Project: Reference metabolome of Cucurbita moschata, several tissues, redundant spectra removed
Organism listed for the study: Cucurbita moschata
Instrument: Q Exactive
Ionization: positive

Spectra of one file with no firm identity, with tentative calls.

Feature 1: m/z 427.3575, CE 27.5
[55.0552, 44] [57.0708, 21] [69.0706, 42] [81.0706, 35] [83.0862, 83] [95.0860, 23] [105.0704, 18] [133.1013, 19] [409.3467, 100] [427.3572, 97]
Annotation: C29H47O2+; most likely C29H46O2 as [M+H]+. No structure assigned.
Peak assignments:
  55.0552 C4H7+
  57.0708 C4H9+
  69.0706 C5H9+
  81.0706 C6H9+
  83.0862 C6H11+
  95.0860 C7H11+
  105.0704 C8H9+
  133.1013 C10H13+
  409.3467 C29H45O+ loss of H2O
  427.3572 precursor
Structure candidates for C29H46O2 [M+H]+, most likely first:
  6-Hydroxystigmasta-4,22-dien-3-one, CCC(C=CC(C)C1CCC2C3CC(O)C4=CC(=O)CCC4(C)C3CCC12C)C(C)C 10%
  7-Oxostigmasterol, CCC(C=CC(C)C1CCC2C3C(=O)C=C4CC(O)CCC4(C)C3CCC12C)C(C)C 10%
  CCC(C=CC(C)C1CCC2C3CC(=O)C4CC5OC5CC4(C)C3CCC12C)C(C)C 7%
  CCC(C=CC(C)C1CCC2C3CC=C4CC(O)CC(=O)C4(C)C3CCC12C)C(C)C 4%
  not listed 69%

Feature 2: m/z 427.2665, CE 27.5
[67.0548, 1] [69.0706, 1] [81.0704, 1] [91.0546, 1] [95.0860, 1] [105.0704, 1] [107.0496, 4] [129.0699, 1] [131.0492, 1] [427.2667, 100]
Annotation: Formula candidates: C27H39O2S+, score 0.65; C21H40NaO7+, score 0.11. Assuming C27H39O2S+: fragments: 131.0492 C9H7O+, 129.0699 C10H9+, 107.0496 C7H7O+, 105.0704 C8H9+, 95.0860 C7H11+, 91.0546 C7H7+, 81.0704 C6H9+, 69.0706 C5H9+, 67.0548 C5H7+. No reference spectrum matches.

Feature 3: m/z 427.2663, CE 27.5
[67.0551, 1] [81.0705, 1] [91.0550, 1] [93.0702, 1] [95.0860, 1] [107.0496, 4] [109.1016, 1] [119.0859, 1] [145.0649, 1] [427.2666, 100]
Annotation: Fragments with one fitting formula: 119.0859 C9H11+, 109.1016 C8H13+, 107.0496 C7H7O+, 95.0860 C7H11+, 93.0702 C7H9+, 81.0705 C6H9+. No formula scored well. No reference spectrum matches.

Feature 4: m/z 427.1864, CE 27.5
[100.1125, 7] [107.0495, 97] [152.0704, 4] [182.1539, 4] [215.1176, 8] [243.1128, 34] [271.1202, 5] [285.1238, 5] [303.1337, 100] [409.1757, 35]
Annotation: C23H27N2O6+; most likely C23H26N2O6 as [M+H]+. No structure assigned.
Peak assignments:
  100.1125 C6H14N+
  107.0495 C7H7O+
  152.0704 C8H10NO2+
  182.1539 C11H20NO+
  215.1176 C13H15N2O+
  243.1128 C14H15N2O2+
  285.1238 C16H17N2O3+
  409.1757 C23H25N2O5+ loss of H2O

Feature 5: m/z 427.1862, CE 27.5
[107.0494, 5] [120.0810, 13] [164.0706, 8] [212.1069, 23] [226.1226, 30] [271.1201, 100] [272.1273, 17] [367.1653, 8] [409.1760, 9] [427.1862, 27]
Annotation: Ion formula probably C23H27N2O6+.
Peak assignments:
  107.0494 C7H7O+
  120.0810 C8H10N+
  164.0706 C9H10NO2+
  212.1069 C14H14NO+
  226.1226 C15H16NO+
  271.1201 C16H17NO3+•
  367.1653 C21H23N2O4+ loss of C2H4O2
  409.1760 C23H25N2O5+ loss of H2O
  427.1862 precursor

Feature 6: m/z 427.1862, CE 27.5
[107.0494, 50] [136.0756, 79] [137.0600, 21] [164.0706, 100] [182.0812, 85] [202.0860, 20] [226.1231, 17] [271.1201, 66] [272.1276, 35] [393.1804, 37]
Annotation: C23H27N2O6+; most likely C23H26N2O6 as [M+H]+. No structure assigned.
Peak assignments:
  107.0494 C7H7O+
  136.0756 C8H10NO+
  137.0600 C8H9O2+
  164.0706 C9H10NO2+
  182.0812 C9H12NO3+
  202.0860 C12H12NO2+
  226.1231 C15H16NO+
  271.1201 C16H17NO3+•
Structure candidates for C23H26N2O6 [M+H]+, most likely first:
  CCC1(CC)C(=O)N(C(=O)Nc2ccc(C)c(OC)c2)C1Oc1ccc(C(=O)O)cc1 14%
  CCC1(CC)C(=O)N(C(=O)Nc2ccc(OC)c(C)c2)C1Oc1ccc(C(=O)O)cc1 14%
  CC(C)C(=O)Nc1ccc(C(=O)C(C)OC(=O)CN2C(=O)C3CC=CCC3C2=O)cc1 8%
  not listed 64%

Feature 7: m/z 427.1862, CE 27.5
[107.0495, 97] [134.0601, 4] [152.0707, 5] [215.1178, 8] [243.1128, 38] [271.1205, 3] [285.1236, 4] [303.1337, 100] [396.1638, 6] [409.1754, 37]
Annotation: C23H27N2O6+; most likely C23H26N2O6 as [M+H]+. No structure assigned.

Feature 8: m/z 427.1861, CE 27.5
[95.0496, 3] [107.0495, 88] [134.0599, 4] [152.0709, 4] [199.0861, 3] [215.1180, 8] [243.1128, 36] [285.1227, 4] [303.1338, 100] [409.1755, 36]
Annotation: C23H27N2O6+; most likely C23H26N2O6 as [M+H]+. No structure assigned.

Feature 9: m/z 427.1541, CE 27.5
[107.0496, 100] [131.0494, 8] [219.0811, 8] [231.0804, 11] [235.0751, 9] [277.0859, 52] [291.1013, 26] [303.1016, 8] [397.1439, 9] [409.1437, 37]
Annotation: Ion formula probably C27H23O5+.
Peak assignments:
  107.0496 C7H7O+
  131.0494 C9H7O+
  219.0811 C16H11O+
  231.0804 C17H11O+
  235.0751 C16H11O2+
  277.0859 C18H13O3+
  303.1016 C20H15O3+
  397.1439 C26H21O4+ loss of CH2O
  409.1437 C27H21O4+ loss of H2O

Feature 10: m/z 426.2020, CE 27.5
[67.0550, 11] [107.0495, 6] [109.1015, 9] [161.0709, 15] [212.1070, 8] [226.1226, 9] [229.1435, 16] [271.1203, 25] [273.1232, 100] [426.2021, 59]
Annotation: C23H28N3O5+; most likely C23H27N3O5 as [M+H]+. No structure assigned.
Peak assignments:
  67.0550 C5H7+
  107.0495 C7H7O+
  109.1015 C8H13+
  161.0709 C9H9N2O+
  212.1070 C14H14NO+
  226.1226 C15H16NO+
  229.1435 C12H21O4+
  271.1203 C16H17NO3+•
  273.1232 C15H17N2O3+
  426.2021 precursor
Structure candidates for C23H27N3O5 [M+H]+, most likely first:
  COc1ccc(OC)c(NC(=O)C2CC(C(C)O)NC23C(=O)Nc2c(C)cccc23)c1 15%
  not listed 85%

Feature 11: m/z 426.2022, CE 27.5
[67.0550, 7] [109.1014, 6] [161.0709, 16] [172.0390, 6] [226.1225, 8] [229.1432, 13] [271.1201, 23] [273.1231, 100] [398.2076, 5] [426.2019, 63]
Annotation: C23H28N3O5+; most likely C23H27N3O5 as [M+H]+. No structure assigned.

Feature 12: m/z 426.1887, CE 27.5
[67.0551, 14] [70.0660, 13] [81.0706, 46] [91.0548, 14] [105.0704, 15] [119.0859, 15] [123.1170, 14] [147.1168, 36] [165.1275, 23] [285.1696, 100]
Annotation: Neutral losses: C2H8NO4P to 285.1696. Formula candidates: C17H33NO9P+, score 0.71. Assuming C17H33NO9P+: assigned ions: 285.1696 C15H25O5+, 165.1275 C11H17O+, 147.1168 C11H15+, 123.1170 C9H15+, 119.0859 C9H11+, 105.0704 C8H9+, 91.0548 C7H7+, 81.0706 C6H9+, 70.0660 C4H8N+, 67.0551 C5H7+. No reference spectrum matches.

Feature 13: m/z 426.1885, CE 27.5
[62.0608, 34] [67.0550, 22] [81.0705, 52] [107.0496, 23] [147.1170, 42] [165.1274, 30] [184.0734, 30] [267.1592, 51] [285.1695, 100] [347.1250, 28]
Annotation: Neutral losses: C2H8NO4P to 285.1695. Fragments with one fitting formula: 165.1274 C11H17O+, 147.1170 C11H15+, 107.0496 C7H7O+, 81.0705 C6H9+. No formula scored well. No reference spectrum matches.

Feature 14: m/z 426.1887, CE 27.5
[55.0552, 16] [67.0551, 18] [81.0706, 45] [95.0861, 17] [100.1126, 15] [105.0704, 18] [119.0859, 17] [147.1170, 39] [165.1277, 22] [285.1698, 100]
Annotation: Neutral losses: C2H8NO4P to 285.1698. Fragments with one fitting formula: 165.1277 C11H17O+, 147.1170 C11H15+, 119.0859 C9H11+, 105.0704 C8H9+, 100.1126 C6H14N+, 95.0861 C7H11+, 81.0706 C6H9+. Formula candidates: C17H33NO9P+, score 0.50; C22H29NNaO6+, score 0.15. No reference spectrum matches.

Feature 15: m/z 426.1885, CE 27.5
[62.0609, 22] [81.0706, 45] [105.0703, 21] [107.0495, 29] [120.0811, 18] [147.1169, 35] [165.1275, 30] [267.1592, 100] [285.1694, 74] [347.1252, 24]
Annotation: Neutral losses: C2H8NO4P to 285.1694. Fragments with one fitting formula: 165.1275 C11H17O+, 147.1169 C11H15+, 120.0811 C8H10N+, 107.0495 C7H7O+, 105.0703 C8H9+, 81.0706 C6H9+. Often a marker: 120.0811 (phenylalanine immonium); isomers are possible. No formula scored well. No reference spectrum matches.

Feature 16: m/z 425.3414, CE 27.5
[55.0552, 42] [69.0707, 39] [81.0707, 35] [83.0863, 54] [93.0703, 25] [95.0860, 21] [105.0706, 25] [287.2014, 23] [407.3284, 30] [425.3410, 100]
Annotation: [M+H]+ of C29H44O2, probably stigmasta-4,22-diene-3,6-dione, CCC(C=CC(C)C1CCC2C3CC(=O)C4=CC(=O)CCC4(C)C3CCC12C)C(C)C. Likely class: Steroids and steroid derivatives.
Peak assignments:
  55.0552 C4H7+
  69.0707 C5H9+
  81.0707 C6H9+
  83.0863 C6H11+
  93.0703 C7H9+
  95.0860 C7H11+
  105.0706 C8H9+
  287.2014 C19H27O2+ (*C1CCC2C3CC(=O)C4=CC(=O)CCC4(C)C3CCC12C)
  425.3410 precursor
Structure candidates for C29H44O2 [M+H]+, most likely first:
  stigmasta-4,22-diene-3,6-dione, CCC(C=CC(C)C1CCC2C3CC(=O)C4=CC(=O)CCC4(C)C3CCC12C)C(C)C 71%
  not listed 29%

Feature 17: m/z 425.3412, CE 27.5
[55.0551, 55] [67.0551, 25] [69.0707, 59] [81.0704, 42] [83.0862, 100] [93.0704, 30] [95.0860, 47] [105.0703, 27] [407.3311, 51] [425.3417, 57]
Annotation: [M+H]+ of C29H44O2, probably stigmasta-4,22-diene-3,6-dione, CCC(C=CC(C)C1CCC2C3CC(=O)C4=CC(=O)CCC4(C)C3CCC12C)C(C)C.
Peak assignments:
  55.0551 C4H7+
  67.0551 C5H7+
  69.0707 C5H9+
  81.0704 C6H9+
  83.0862 C6H11+
  93.0704 C7H9+
  95.0860 C7H11+
  105.0703 C8H9+
  407.3311 C29H43O+ loss of H2O
  425.3417 precursor
Structure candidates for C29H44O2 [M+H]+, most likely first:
  stigmasta-4,22-diene-3,6-dione, CCC(C=CC(C)C1CCC2C3CC(=O)C4=CC(=O)CCC4(C)C3CCC12C)C(C)C 71%
  not listed 29%

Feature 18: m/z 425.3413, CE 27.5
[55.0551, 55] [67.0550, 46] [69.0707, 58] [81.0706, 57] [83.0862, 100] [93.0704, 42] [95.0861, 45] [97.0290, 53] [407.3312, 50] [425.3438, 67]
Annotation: Ion formula probably C29H45O2+. This spectrum alone may not be enough to confirm it.
Peak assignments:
  55.0551 C4H7+
  67.0550 C5H7+
  69.0707 C5H9+
  81.0706 C6H9+
  83.0862 C6H11+
  93.0704 C7H9+
  95.0861 C7H11+
  97.0290 C5H5O2+
  407.3312 C29H43O+ loss of H2O
  425.3438 precursor

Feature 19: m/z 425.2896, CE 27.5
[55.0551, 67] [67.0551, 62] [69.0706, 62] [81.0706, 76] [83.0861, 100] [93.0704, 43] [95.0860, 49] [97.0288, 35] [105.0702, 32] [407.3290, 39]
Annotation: C24H41O6+; most likely C24H40O6 as [M+H]+. No structure assigned.
Peak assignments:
  55.0551 C4H7+
  67.0551 C5H7+
  69.0706 C5H9+
  81.0706 C6H9+
  83.0861 C6H11+
  93.0704 C7H9+
  95.0860 C7H11+
  97.0288 C5H5O2+
  105.0702 C8H9+

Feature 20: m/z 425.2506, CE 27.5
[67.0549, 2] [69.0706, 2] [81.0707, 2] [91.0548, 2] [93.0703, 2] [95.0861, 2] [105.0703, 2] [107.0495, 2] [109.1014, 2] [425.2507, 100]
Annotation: Fragments with one fitting formula: 109.1014 C8H13+, 107.0495 C7H7O+, 105.0703 C8H9+, 95.0861 C7H11+, 93.0703 C7H9+, 91.0548 C7H7+, 69.0706 C5H9+, 67.0549 C5H7+. Often a marker: 91.0548 (benzyl or tropylium); isomers are possible. No formula scored well. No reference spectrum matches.

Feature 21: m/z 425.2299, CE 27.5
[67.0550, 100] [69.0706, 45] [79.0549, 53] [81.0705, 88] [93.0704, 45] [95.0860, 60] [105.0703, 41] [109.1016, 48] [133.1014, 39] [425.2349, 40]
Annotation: Ion formula probably C24H34NaO5+.
Peak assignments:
  67.0550 C5H7+
  69.0706 C5H9+
  79.0549 C6H7+
  81.0705 C6H9+
  93.0704 C7H9+
  95.0860 C7H11+
  105.0703 C8H9+
  109.1016 C8H13+
  133.1014 C10H13+
  425.2349 precursor

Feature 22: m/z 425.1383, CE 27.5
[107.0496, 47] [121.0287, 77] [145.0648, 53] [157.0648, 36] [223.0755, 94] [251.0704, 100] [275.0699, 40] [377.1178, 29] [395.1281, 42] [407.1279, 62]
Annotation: Ion formula probably C27H21O5+.
Peak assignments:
  107.0496 C7H7O+
  121.0287 C7H5O2+
  145.0648 C10H9O+
  157.0648 C11H9O+
  223.0755 C15H11O2+
  251.0704 C16H11O3+
  377.1178 C26H17O3+ loss of CH4O2
  395.1281 C26H19O4+ loss of CH2O
  407.1279 C27H19O4+ loss of H2O

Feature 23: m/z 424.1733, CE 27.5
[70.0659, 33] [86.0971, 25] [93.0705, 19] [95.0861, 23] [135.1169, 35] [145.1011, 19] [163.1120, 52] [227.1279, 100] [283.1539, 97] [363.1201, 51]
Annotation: Fragments with one fitting formula: 163.1120 C11H15O+, 145.1011 C11H13+, 135.1169 C10H15+, 95.0861 C7H11+, 93.0705 C7H9+, 86.0971 C5H12N+. No formula scored well. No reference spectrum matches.

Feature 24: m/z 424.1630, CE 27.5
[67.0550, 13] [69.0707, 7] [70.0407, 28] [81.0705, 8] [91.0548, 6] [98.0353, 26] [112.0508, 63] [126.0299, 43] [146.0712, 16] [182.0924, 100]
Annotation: Fragments with one fitting formula: 146.0712 C8H8N3+, 112.0508 C4H6N3O+, 98.0353 C3H4N3O+, 91.0548 C7H7+, 81.0705 C6H9+. Formula candidates: C24H23N3NaO3+, score 0.10. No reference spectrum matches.

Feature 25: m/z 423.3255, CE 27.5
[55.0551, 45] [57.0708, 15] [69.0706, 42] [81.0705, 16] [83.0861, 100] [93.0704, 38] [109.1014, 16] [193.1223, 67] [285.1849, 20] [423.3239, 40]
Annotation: C29H43O2+; most likely C29H42O2 as [M+H]+. No structure assigned.
Peak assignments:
  55.0551 C4H7+
  57.0708 C4H9+
  69.0706 C5H9+
  81.0705 C6H9+
  83.0861 C6H11+
  93.0704 C7H9+
  109.1014 C8H13+
  193.1223 C12H17O2+
  285.1849 C19H25O2+
  423.3239 precursor

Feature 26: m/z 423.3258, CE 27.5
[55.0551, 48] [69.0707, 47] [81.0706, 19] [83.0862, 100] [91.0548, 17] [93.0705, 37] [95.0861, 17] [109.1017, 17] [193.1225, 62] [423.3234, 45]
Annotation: C29H43O2+; most likely C29H42O2 as [M+H]+. No structure assigned.
Peak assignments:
  55.0551 C4H7+
  69.0707 C5H9+
  81.0706 C6H9+
  83.0862 C6H11+
  91.0548 C7H7+
  93.0705 C7H9+
  95.0861 C7H11+
  109.1017 C8H13+
  193.1225 C12H17O2+
  423.3234 precursor

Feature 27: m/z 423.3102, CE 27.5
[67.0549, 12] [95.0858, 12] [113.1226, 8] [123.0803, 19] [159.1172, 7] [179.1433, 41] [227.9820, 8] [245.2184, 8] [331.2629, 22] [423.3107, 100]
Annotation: Ion formula probably C25H43O5+.
Peak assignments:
  67.0549 C5H7+
  95.0858 C7H11+
  123.0803 C8H11O+
  159.1172 C12H15+
  179.1433 C12H19O+
  423.3107 precursor

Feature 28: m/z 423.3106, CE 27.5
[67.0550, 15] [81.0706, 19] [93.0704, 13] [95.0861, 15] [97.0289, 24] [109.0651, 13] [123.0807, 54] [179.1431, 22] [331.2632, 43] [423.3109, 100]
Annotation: C25H43O5+; most likely C25H42O5 as [M+H]+. No structure assigned.
Peak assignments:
  67.0550 C5H7+
  81.0706 C6H9+
  93.0704 C7H9+
  95.0861 C7H11+
  97.0289 C5H5O2+
  109.0651 C7H9O+
  123.0807 C8H11O+
  179.1431 C12H19O+
  331.2632 C22H35O2+ loss of C3H8O3
  423.3109 precursor
Structure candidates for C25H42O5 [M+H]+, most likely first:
  CCCCCc1oc(C=CCCCCCCCCC(=O)OCC(O)CO)c(C)c1C (in silico) 16%
  not listed 84%

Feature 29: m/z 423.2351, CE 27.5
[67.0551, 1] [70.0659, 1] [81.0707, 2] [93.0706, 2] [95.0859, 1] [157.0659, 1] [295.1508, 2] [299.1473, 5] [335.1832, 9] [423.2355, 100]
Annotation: Fragments with one fitting formula: 95.0859 C7H11+, 93.0706 C7H9+. No formula scored well. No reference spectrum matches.

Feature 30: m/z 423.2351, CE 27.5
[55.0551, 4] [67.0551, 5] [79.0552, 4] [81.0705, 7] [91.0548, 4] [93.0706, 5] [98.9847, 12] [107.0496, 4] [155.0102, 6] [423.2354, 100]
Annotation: Fragments with one fitting formula: 107.0496 C7H7O+, 93.0706 C7H9+, 91.0548 C7H7+, 81.0705 C6H9+. Often a marker: 91.0548 (benzyl or tropylium); isomers are possible. No formula scored well. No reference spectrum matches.

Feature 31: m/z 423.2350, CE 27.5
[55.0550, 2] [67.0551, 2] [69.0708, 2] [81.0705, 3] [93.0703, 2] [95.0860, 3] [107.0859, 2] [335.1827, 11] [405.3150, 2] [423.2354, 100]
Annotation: Ion formula probably C21H36NaO7+.
Peak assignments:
  55.0550 C4H7+
  67.0551 C5H7+
  69.0708 C5H9+
  81.0705 C6H9+
  93.0703 C7H9+
  95.0860 C7H11+
  107.0859 C8H11+
  335.1827 C17H28NaO5+ loss of C4H8O2
  423.2354 precursor

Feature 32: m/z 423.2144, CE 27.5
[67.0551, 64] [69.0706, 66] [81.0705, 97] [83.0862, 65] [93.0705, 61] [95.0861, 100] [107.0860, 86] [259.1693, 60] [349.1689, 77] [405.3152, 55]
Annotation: Ion formula probably C24H32NaO5+.
Peak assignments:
  67.0551 C5H7+
  69.0706 C5H9+
  81.0705 C6H9+
  83.0862 C6H11+
  93.0705 C7H9+
  95.0861 C7H11+
  107.0860 C8H11+
  259.1693 C17H23O2+

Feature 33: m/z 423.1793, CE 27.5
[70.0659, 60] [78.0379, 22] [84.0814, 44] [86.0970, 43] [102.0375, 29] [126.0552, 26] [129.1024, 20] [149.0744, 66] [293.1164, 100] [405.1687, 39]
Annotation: C17H31N2O8S+; most likely C17H30N2O8S as [M+H]+. No structure assigned.
Peak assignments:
  70.0659 C4H8N+
  78.0379 C2H8NS+
  84.0814 C5H10N+
  86.0970 C5H12N+
  102.0375 C4H8NS+
  126.0552 C6H8NO2+
  129.1024 C6H13N2O+
  149.0744 C5H13N2OS+
  293.1164 C11H21N2O5S+

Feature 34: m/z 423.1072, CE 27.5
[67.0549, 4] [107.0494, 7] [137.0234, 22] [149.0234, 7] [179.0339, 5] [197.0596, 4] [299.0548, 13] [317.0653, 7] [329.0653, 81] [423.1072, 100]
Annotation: C23H19O8+; most likely C23H18O8 as [M+H]+. No structure assigned.
